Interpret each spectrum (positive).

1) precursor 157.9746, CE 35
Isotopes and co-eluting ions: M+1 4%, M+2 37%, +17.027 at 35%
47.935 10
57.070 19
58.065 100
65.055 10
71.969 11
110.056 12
No formula scored well. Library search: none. RT = 12.3 min

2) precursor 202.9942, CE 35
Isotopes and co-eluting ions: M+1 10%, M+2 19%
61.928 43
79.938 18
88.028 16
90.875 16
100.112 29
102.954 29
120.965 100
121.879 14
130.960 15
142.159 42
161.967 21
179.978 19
Likely inorganic or metal-containing ion. RT = 12.3 min

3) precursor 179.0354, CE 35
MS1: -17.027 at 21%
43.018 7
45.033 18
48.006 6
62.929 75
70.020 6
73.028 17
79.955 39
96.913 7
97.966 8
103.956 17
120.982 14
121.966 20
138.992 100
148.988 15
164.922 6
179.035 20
Small ions: 73.028 C3H5O2+, 45.033 C2H5O+, 43.018 C2H3O+. No formula scored well. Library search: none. RT = 12.3 min

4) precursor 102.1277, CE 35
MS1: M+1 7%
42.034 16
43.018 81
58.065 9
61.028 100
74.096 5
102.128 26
The ion is C6H16N+. Some main peaks are unassigned, so the spectrum may be mixed. RT = 12.3 min

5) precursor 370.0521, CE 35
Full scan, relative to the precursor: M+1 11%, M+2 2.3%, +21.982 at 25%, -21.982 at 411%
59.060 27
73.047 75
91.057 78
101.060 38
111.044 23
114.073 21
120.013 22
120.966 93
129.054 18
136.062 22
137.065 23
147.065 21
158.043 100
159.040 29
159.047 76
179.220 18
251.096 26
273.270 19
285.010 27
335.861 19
Likely adenosine 5'-monophosphate, Nc1ncnc2c1ncn2C1OC(COP(=O)(O)O)C(O)C1O or a close isomer (C10H14N5O7P, [M+Na]+). RT = 12.3 min

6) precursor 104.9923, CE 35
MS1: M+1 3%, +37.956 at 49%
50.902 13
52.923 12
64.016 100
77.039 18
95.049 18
No formula scored well. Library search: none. RT = 12.3 min

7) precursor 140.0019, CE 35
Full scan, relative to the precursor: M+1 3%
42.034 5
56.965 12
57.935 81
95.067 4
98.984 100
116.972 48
Likely inorganic or metal-containing ion. RT = 12.3 min

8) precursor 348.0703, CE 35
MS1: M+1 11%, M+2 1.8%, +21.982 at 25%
97.028 8 C5H5O2+
98.032 6
136.062 100 C5H6N5+
137.059 28
137.065 77
Likely adenosine 5'-monophosphate, Nc1ncnc2c1ncn2C1OC(COP(=O)(O)O)C(O)C1O or a close isomer (C10H14N5O7P, [M+H]+). Likely class: Purine nucleotides. RT = 12.3 min.
Chance of each structure for C10H14N5O7P [M+H]+: adenosine 5'-monophosphate, Nc1ncnc2c1ncn2C1OC(COP(=O)(O)O)C(O)C1O (0.27); 2'-Adenylic acid, Nc1ncnc2c1ncn2C1OC(CO)C(O)C1OP(=O)(O)O (0.08); 3'-AMP, Nc1ncnc2c1ncn2C1OC(CO)C(OP(=O)(O)O)C1O (0.04); Alpha-adenosine monophosphate, Nc1ncnc2ncn(C3OC(COP(=O)(O)O)C(O)C3O)c12 (0.03); 7-(5-O-phosphono-ribofuranosyl)-7H-purin-2-amine, N=c1nc2ncn(C3OC(COP(=O)(O)O)C(O)C3O)c2c[nH]1 (0.03); not listed (0.55)

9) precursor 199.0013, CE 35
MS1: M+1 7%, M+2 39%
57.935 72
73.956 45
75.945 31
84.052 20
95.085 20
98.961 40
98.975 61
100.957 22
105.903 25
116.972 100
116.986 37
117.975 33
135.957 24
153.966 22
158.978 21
Likely inorganic or metal-containing ion. RT = 12.3 min

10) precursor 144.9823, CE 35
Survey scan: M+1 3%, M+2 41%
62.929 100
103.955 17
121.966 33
Likely inorganic or metal-containing ion. RT = 12.3 min

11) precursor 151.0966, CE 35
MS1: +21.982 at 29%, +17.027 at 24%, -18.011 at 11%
43.018 3
45.033 100 C2H5O+ loss of C4H10O3
89.060 10 C4H9O2+ (piece *CCOCCO)
[M+H]+ of C6H14O4, probably Triethylene glycol, OCCOCCOCCO. Likely class: Organooxygen compounds. RT = 12.3 min.
Chance of each structure for C6H14O4 [M+H]+: Triethylene glycol, OCCOCCOCCO (0.77); not listed (0.23)

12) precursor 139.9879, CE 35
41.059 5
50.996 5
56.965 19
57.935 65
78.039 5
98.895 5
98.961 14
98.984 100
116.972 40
Likely inorganic or metal-containing ion. The spectrum may be mixed. RT = 12.3 min

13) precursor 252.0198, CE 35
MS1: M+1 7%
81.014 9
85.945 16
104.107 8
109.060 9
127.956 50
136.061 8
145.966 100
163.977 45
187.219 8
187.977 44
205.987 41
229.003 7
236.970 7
Likely inorganic or metal-containing ion. RT = 12.3 min

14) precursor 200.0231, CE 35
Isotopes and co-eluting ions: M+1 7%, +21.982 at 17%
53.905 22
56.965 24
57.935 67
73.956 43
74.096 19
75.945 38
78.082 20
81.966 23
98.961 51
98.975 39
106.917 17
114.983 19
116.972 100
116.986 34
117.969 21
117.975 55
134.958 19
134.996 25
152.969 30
Likely inorganic or metal-containing ion. RT = 12.4 min

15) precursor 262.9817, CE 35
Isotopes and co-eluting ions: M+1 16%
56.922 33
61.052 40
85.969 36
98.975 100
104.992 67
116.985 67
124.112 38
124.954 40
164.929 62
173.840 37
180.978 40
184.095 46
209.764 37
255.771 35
Likely inorganic or metal-containing ion. RT = 12.4 min

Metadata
Source: Homo sapiens
Instrument: Thermo Orbitrap Fusion Lumos Tribrid
Run details: treatment: untreated control; health: leukemia, short-term responder to CD19 CAR T therapy; method: HILIC positive mode; material: CAR-T cells; outcome: Short term responders
Data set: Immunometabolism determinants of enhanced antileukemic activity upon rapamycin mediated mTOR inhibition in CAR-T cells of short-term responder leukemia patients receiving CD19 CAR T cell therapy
